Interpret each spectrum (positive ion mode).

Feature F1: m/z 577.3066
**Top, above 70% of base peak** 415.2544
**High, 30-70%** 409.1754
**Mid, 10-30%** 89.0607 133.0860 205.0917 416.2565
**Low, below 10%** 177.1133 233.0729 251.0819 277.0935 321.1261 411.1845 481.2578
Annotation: Neutral losses: C6H10O5 to 415.2544. Fragments with one fitting formula: 89.0607 C4H9O2+. Observed at 2.4 min.

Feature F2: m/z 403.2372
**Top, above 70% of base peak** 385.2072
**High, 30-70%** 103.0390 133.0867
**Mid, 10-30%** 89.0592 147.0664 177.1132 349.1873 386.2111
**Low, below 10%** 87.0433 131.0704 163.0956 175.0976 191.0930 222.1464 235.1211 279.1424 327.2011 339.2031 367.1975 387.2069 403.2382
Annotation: Reads as magnesium adduct ion (MgC14H36N4O6Na+). Observed at 2.5 min.

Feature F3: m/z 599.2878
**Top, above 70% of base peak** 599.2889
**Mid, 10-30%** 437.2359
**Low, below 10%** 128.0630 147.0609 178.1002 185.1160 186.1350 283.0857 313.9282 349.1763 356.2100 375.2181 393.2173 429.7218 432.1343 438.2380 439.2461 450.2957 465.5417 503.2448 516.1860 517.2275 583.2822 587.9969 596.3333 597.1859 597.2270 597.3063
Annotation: C24H48NaO15+; most likely C24H48O15 as [M+Na]+. No structure assigned. Another ion of the same compound would help confirm this. Observed at 2.5 min.
Assigned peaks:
185.1160 C8H18NaO3+
437.2359 C18H38NaO10+
599.2889 C24H48NaO15+ precursor

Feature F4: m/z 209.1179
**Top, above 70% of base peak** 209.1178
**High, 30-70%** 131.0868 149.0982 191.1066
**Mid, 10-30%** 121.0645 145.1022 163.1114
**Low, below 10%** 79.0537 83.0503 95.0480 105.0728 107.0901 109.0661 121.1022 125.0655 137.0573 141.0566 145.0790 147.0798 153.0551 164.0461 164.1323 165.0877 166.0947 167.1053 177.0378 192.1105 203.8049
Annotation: [M+H-H2O]+ of C12H18O4; a weak lead is 12-hydroxyjasmonic acid, O=C(O)CC1CCC(=O)C1CC=CCCO or something close to it. Observed at 2.5 min.
Assigned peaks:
79.0537 C6H7+
83.0503 C5H7O+
109.0661 C7H9O+
121.0645 C8H9O+ (C4H8O2 lost)
121.1022 C9H13+ (C3H4O3 lost)
131.0868 C10H11+ (C2H6O3 lost)
145.1022 C11H13+ (CH2O2 + H2O lost)
153.0551 C8H9O3+ (C4H8 lost)
163.1114 C11H15O+ (CH2O2 lost)
191.1066 C12H15O2+ (H2O lost)
209.1178 C12H17O3+ precursor
Structure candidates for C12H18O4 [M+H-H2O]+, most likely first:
0.22 12-hydroxyjasmonic acid, O=C(O)CC1CCC(=O)C1CC=CCCO
0.06 4'-hydroxyjasmonic acid, CC(O)C=CCC1C(=O)CCC1CC(=O)O
0.72 something else

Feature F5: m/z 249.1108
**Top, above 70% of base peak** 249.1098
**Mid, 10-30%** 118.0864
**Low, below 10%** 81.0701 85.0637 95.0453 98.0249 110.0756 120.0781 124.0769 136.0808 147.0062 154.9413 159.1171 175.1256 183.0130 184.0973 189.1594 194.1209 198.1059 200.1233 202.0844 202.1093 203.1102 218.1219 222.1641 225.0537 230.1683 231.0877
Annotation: Fragments with one fitting formula: 159.1171 C12H15+, 124.0769 C7H10NO+, 118.0864 C5H12NO2+, 98.0249 C4H4NO2+, 81.0701 C6H9+. Observed at 2.5 min.

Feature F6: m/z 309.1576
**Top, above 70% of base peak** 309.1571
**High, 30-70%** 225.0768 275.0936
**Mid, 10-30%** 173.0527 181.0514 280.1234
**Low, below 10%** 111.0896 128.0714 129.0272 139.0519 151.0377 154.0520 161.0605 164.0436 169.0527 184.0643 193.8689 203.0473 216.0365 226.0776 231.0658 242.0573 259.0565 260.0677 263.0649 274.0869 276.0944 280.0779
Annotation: Fragments with one fitting formula: 128.0714 C6H10NO2+. Observed at 2.5 min.

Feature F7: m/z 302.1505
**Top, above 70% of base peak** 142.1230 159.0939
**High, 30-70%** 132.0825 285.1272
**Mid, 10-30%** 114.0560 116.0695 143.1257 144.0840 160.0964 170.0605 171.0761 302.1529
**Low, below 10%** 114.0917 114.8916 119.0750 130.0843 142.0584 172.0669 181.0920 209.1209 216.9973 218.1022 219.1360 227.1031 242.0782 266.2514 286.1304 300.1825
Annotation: Ion formula C16H20N3O3+; adduct and structure open. A better scan would help confirm this. Observed at 2.5 min.

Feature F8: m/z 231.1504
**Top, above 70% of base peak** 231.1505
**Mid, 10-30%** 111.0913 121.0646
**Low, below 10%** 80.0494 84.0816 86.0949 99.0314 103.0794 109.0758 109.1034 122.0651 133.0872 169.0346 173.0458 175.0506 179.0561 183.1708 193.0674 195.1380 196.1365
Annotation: Ion formula probably C14H19N2O+. A better scan would help confirm this. Observed at 2.5 min.
Assigned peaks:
80.0494 C5H6N+
84.0816 C5H10N+
109.0758 C6H9N2+
111.0913 C6H11N2+
121.0646 C8H9O+
231.1505 C14H19N2O+ precursor

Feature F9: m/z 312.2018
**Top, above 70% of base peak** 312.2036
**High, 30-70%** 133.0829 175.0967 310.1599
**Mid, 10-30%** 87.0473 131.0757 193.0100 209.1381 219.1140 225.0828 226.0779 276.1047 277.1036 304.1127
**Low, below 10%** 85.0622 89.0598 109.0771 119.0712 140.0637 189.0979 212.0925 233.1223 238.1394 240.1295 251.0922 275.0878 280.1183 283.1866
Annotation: Ion formula probably C13H30NO7+. A better scan would help confirm this. Much of the strong signal is not assigned to this ion. Observed at 2.5 min.

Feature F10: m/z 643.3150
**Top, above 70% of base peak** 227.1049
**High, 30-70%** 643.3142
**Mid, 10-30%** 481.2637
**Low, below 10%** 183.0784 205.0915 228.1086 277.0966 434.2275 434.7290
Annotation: C26H52NaO16+; most likely C26H52O16 as [M+Na]+. No structure assigned. A better scan would help confirm this. Observed at 2.5 min.
Assigned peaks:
481.2637 C20H42NaO11+
643.3142 C26H52NaO16+ precursor
Structure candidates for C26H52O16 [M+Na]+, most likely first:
0.11 OCCOCCOCCOCCOCCOCCOCCOCCOCCOCCOC1OC(CO)C(O)C(O)C1O (in silico)
0.03 OCCOCCOCCOCCOCCOCCOCCOCCOCCOCCOCC1OC(O)C(O)C(O)C1O
0.86 something else

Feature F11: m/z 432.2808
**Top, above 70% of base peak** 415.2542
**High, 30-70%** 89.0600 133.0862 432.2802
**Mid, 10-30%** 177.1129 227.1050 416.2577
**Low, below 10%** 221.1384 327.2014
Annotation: Likely Nonaethylene glycol, OCCOCCOCCOCCOCCOCCOCCOCCOCCO (C18H38O10, [M+NH4]+). Class: Organooxygen compounds. Observed at 2.5 min.
Assigned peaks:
89.0600 C4H9O2+ (piece *CCOCCO)
133.0862 C6H13O3+ (piece *CCOCCOCCO)
177.1129 C8H17O4+ (piece *CCOCCOCCOCCO)
221.1384 C10H21O5+ (piece *CCOCCOCCOCCOCCO)
415.2542 C18H39O10+ (NH3 lost)
432.2802 C18H42NO10+ precursor
Structure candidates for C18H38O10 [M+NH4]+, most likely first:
0.87 Nonaethylene glycol, OCCOCCOCCOCCOCCOCCOCCOCCOCCO
0.13 something else

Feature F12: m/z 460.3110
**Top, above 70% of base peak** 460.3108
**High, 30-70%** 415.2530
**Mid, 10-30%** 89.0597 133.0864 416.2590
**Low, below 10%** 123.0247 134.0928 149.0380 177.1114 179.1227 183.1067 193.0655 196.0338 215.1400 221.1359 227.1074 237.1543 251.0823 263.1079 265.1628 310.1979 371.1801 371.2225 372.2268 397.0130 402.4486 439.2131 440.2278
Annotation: Ion formula probably C20H46NO10+. A better scan would help confirm this. Observed at 2.5 min.
Assigned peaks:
89.0597 C4H9O2+
133.0864 C6H13O3+
227.1074 C15H15O2+
415.2530 C18H39O10+ (C2H7N lost)
460.3108 C20H46NO10+ precursor
Structure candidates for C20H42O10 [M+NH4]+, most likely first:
0.34 PEG-10EO, CCOCCOCCOCCOCCOCCOCCOCCOCCOCCO
0.66 something else

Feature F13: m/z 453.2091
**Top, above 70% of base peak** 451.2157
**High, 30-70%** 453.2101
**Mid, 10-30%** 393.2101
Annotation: Ion formula probably C18H38KO10+. Another ion of the same compound would help confirm this. Much of the strong signal is not assigned to this ion. Observed at 2.5 min.

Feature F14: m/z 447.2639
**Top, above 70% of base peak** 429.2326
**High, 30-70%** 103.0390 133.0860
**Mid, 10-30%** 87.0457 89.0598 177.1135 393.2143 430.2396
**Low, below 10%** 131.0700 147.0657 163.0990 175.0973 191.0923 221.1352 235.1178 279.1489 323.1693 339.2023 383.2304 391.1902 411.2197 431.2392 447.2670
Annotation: Neutral losses: NH3 to 430.2396. Fragments with one fitting formula: 103.0390 C4H7O3+, 89.0598 C4H9O2+. Candidate ion formulas, none certain: C20H39N4O5S+ 0.43. Observed at 2.6 min.

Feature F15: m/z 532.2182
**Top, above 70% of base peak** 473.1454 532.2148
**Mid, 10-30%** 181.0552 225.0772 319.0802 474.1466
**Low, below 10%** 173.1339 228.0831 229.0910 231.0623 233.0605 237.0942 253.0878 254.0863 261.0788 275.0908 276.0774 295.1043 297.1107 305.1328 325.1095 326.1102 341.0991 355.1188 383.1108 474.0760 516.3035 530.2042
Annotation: Neutral losses: C3H9N to 473.1454. Fragments with one fitting formula: 173.1339 C13H17+. Observed at 2.6 min.

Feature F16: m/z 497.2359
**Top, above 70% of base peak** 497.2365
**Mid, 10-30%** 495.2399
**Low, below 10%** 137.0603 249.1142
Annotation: Ion formula C20H42KO11+; adduct and structure open. Another ion of the same compound would help confirm this. Observed at 2.6 min.

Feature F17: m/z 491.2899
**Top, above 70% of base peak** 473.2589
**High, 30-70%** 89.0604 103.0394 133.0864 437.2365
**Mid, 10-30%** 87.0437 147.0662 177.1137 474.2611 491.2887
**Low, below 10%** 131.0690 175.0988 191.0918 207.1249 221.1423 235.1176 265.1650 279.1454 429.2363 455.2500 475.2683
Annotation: Ion formula probably C28H44O5P+. The call may need more than this one scan. Observed at 2.7 min.

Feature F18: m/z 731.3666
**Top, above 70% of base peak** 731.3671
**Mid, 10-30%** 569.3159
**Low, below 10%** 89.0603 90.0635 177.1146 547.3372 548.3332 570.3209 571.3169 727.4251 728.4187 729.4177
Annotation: Ion formula probably C30H60NaO18+. Another ion of the same compound would help confirm this. Observed at 2.7 min.
Assigned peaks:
89.0603 C4H9O2+
569.3159 C24H50NaO13+
731.3671 C30H60NaO18+ precursor

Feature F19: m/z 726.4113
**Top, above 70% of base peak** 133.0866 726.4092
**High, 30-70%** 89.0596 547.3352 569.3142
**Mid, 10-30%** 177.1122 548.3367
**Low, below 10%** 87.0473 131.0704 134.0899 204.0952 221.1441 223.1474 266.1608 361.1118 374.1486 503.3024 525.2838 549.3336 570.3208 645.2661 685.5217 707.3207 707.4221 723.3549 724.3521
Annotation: Ion formula probably C30H64NO18+. Another ion of the same compound would help confirm this. Observed at 2.7 min.
Assigned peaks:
89.0596 C4H9O2+
131.0704 C6H11O3+
133.0866 C6H13O3+
177.1122 C8H17O4+
547.3352 C24H51O13+
726.4092 C30H64NO18+ precursor

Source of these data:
Organism: Homo sapiens
Mass spectrometer: maXis
Study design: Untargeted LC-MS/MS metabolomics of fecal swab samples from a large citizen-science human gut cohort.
Material: feces
Clinical group: healthy
Extract: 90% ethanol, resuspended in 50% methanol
Data set: AmericanGut3K dataset
Repository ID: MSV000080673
